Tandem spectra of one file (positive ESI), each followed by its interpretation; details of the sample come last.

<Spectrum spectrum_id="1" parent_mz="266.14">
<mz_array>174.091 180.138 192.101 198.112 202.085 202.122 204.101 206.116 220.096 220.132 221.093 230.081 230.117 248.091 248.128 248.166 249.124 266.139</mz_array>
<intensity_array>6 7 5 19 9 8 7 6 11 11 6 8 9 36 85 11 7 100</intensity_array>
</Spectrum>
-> Likely calcium adduct ion: CaC11H25NO2Na+. Confidence 0.54. Retention time: 155 s.

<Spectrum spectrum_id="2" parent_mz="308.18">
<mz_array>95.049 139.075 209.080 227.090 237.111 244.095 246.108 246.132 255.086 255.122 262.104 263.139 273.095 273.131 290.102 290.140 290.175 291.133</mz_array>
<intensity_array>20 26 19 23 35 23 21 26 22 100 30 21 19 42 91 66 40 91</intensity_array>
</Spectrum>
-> Small ions: 95.049 C6H7O+. No formula scored well. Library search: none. Retention time: 156 s.

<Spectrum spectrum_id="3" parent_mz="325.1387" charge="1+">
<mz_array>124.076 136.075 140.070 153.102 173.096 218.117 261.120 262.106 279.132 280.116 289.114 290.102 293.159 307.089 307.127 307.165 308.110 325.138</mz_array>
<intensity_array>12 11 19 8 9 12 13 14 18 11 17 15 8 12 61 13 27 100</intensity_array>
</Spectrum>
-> Small ions: 153.102 C8H13N2O+, 140.070 C7H10NO2+, 136.075 C8H10NO+, 124.076 C7H10NO+. Possible markers: 136.075 (tyrosine immonium). No formula scored well. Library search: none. Retention time: 156 s.
